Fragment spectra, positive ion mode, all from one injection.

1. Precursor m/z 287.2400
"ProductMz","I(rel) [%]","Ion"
"57.071","9","C4H9+"
"71.086","14","C5H11+"
"105.070","38","C8H9+ loss of C12H22O"
"117.070","14","C9H9+ loss of C11H22O"
"131.086","30","C10H11+ loss of C10H20O"
"145.102","14","C11H13+ loss of C9H18O"
"157.102","8","C12H13+ loss of C8H18O"
"171.117","20","C13H15+ loss of C7H16O"
"269.226","44","C20H29+ loss of H2O"
"287.236","100","C20H31O+ precursor"
Call: Tentative composition C20H31O+. Confidence 0.80. Elutes at 436 s.

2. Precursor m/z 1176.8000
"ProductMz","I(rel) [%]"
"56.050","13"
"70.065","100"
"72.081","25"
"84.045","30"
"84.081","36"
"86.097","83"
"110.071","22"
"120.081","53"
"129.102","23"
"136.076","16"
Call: Small ions: 136.076 C8H10NO+, 129.102 C6H13N2O+, 120.081 C8H10N+, 110.071 C5H8N3+, 86.097 C5H12N+, 84.081 C5H10N+, 84.045 C4H6NO+, 72.081 C4H10N+, 70.065 C4H8N+. No formula scored well. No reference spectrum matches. Elutes at 269 s.

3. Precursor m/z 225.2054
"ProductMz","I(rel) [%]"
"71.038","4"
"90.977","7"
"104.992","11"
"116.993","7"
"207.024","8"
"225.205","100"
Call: The ion is C10H26N4Na+. This ion alone may not settle the call. Elutes at 14 s.

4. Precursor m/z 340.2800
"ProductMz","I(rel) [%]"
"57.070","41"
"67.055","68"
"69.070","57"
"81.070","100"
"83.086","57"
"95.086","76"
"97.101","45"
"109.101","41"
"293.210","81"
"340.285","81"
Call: Small ions: 109.101 C8H13+, 97.101 C7H13+, 95.086 C7H11+, 83.086 C6H11+, 81.070 C6H9+, 69.070 C5H9+, 67.055 C5H7+, 57.070 C4H9+. No formula scored well. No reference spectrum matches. Elutes at 441 s.

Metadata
Species: Mus musculus
MS platform: Q Exactive
Sample metadata: extract: methanol-water (1:1); material: uterus; sex: female; method: C18 reverse phase, positive ESI, Q Exactive
Project: ABX 3D Mouse Plates 17-21
Tags: Antibiotics, mouse models
Repository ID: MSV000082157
